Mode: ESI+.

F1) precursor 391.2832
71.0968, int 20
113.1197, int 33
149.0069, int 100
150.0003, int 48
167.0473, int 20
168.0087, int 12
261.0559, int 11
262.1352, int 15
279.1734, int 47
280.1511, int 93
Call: Tentative composition C24H39O4+. This scan alone may not settle the call. Some main peaks are unassigned, so the spectrum may be mixed. Elutes at 1769 s.

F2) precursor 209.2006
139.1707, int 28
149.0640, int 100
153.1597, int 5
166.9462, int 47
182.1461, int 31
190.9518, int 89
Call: Ion formula C13H25N2+; adduct and structure open. This scan alone may not settle the call. Some main peaks are unassigned, so the spectrum may be mixed. Elutes at 1771 s.

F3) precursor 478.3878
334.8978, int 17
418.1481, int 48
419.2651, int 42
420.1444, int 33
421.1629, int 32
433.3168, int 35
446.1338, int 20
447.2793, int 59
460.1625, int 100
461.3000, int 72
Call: Tentative composition C29H52NO4+. Some main peaks are unassigned, so the spectrum may be mixed. Elutes at 1774 s.

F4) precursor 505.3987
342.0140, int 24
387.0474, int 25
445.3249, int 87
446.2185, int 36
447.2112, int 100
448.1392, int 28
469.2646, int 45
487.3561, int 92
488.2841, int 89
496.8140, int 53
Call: Tentative composition C30H53N2O4+. This scan alone may not settle the call. Some main peaks are unassigned, so the spectrum may be mixed. Elutes at 1779 s.

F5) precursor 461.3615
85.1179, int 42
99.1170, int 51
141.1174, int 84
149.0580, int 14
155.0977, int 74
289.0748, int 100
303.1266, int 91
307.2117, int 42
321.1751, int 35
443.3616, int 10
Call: Tentative composition C29H49O4+. This scan alone may not settle the call. Some main peaks are unassigned, so the spectrum may be mixed. Elutes at 1784 s.

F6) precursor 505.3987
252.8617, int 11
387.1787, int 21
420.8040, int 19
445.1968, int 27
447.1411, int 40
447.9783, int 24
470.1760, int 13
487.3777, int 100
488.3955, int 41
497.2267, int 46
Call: Tentative composition C30H53N2O4+. This scan alone may not settle the call. Some main peaks are unassigned, so the spectrum may be mixed. Elutes at 1790 s.

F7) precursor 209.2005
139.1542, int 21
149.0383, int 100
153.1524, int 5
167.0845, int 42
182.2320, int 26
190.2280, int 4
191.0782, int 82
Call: Ion formula C13H25N2+; adduct and structure open. This scan alone may not settle the call. Some main peaks are unassigned, so the spectrum may be mixed. Elutes at 1794 s.

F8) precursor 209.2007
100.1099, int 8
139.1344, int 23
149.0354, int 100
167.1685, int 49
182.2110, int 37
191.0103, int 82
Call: Reads as siloxane background ion. This scan alone may not settle the call. Confidence 0.93. Elutes at 1804 s.

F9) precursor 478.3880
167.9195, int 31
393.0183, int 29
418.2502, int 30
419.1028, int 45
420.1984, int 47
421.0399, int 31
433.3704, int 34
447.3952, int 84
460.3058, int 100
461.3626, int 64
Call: Tentative composition C29H52NO4+. This scan alone may not settle the call. Some main peaks are unassigned, so the spectrum may be mixed. Elutes at 1806 s.

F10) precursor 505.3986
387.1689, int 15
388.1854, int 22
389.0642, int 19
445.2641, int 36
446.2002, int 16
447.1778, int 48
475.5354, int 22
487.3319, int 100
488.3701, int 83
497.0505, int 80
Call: Tentative composition C30H53N2O4+. Elutes at 1810 s.

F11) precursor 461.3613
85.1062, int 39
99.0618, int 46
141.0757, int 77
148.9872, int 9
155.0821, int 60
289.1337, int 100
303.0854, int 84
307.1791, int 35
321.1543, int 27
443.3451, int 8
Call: Tentative composition C29H49O4+. This ion alone may not settle the call. Some main peaks are unassigned, so the spectrum may be mixed. Elutes at 1815 s.

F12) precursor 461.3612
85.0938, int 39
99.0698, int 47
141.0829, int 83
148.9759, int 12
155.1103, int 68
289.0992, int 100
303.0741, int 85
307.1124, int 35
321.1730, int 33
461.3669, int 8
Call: Tentative composition C29H49O4+. This ion alone may not settle the call. Some main peaks are unassigned, so the spectrum may be mixed. Elutes at 1825 s.

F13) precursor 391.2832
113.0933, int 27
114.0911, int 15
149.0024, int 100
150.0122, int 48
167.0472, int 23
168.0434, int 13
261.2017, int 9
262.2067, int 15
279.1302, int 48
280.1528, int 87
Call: Ion formula C24H39O4+; adduct and structure open. This scan alone may not settle the call. Some main peaks are unassigned, so the spectrum may be mixed. Elutes at 1832 s.

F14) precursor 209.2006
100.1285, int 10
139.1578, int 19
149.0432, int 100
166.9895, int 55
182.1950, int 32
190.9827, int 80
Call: Ion formula C13H25N2+; adduct and structure open. This scan alone may not settle the call. Some main peaks are unassigned, so the spectrum may be mixed. Elutes at 1835 s.

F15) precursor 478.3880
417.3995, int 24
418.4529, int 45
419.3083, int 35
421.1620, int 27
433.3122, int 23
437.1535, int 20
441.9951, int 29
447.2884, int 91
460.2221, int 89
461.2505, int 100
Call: Tentative composition C29H52NO4+. This scan alone may not settle the call. Some main peaks are unassigned, so the spectrum may be mixed. Elutes at 1842 s.

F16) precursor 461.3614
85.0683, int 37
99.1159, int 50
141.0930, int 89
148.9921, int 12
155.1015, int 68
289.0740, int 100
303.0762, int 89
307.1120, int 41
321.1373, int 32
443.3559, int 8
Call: Tentative composition C29H49O4+. This ion alone may not settle the call. Some main peaks are unassigned, so the spectrum may be mixed. Elutes at 1848 s.

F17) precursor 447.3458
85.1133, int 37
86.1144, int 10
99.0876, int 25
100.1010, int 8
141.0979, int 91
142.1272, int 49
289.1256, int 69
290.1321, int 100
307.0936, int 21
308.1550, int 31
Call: Tentative composition C28H47O4+. This scan alone may not settle the call. Some main peaks are unassigned, so the spectrum may be mixed. Elutes at 1850 s.

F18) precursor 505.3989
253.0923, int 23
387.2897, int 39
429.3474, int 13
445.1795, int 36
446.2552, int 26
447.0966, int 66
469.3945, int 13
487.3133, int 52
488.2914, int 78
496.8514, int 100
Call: Tentative composition C30H53N2O4+. This scan alone may not settle the call. Some main peaks are unassigned, so the spectrum may be mixed. Elutes at 1850 s.

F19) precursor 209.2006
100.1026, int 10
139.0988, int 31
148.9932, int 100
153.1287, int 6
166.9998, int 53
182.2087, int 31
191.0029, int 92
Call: Ion formula C13H25N2+; adduct and structure open. This scan alone may not settle the call. Some main peaks are unassigned, so the spectrum may be mixed. Elutes at 1855 s.

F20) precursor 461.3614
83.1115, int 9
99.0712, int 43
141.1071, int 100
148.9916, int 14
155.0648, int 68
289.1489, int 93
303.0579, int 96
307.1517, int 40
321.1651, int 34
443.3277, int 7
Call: Tentative composition C29H49O4+. This ion alone may not settle the call. Some main peaks are unassigned, so the spectrum may be mixed. Elutes at 1859 s.

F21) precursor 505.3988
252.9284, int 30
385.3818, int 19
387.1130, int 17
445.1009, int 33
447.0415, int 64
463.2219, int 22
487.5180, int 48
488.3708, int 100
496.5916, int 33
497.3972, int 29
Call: Tentative composition C30H53N2O4+. Elutes at 1861 s.

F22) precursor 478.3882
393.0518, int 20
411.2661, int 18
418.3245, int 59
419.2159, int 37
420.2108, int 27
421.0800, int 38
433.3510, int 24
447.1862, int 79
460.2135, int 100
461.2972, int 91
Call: Tentative composition C29H52NO4+. This scan alone may not settle the call. Some main peaks are unassigned, so the spectrum may be mixed. Elutes at 1863 s.

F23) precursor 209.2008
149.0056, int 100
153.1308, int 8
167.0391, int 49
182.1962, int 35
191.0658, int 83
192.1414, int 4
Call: Ion formula C13H25N2+; adduct and structure open. This scan alone may not settle the call. Some main peaks are unassigned, so the spectrum may be mixed. Elutes at 1865 s.

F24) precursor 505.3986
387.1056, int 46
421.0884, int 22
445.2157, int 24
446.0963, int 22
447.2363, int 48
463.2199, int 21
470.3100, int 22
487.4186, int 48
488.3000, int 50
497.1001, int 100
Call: Tentative composition C30H53N2O4+. This scan alone may not settle the call. Some main peaks are unassigned, so the spectrum may be mixed. Elutes at 1870 s.

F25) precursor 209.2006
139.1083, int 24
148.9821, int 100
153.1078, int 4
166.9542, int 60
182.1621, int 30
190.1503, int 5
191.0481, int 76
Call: Tentative composition C13H25N2+. This scan alone may not settle the call. Some main peaks are unassigned, so the spectrum may be mixed. Elutes at 1875 s.

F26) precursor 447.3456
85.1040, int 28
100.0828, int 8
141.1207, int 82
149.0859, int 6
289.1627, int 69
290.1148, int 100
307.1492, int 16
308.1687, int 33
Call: Tentative composition C28H47O4+. Some main peaks are unassigned, so the spectrum may be mixed. Elutes at 1881 s.

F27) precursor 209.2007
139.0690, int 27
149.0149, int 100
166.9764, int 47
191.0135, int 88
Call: Tentative composition C13H25N2+. This scan alone may not settle the call. Some main peaks are unassigned, so the spectrum may be mixed. Elutes at 1885 s.

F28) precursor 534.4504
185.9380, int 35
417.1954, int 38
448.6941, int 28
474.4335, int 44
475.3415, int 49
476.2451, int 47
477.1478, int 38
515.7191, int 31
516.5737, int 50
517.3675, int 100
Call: Tentative composition C33H60NO4+. This scan alone may not settle the call. Some main peaks are unassigned, so the spectrum may be mixed. Elutes at 1893 s.

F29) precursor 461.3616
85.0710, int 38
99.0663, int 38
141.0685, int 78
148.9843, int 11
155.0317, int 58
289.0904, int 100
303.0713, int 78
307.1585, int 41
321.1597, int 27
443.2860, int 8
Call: Tentative composition C29H49O4+. This ion alone may not settle the call. Some main peaks are unassigned, so the spectrum may be mixed. Elutes at 1899 s.

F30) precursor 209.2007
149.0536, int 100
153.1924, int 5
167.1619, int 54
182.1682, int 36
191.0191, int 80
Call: Tentative composition C13H25N2+. This scan alone may not settle the call. Some main peaks are unassigned, so the spectrum may be mixed. Elutes at 1906 s.

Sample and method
Mass spectrometer: LTQ Velos ETD
This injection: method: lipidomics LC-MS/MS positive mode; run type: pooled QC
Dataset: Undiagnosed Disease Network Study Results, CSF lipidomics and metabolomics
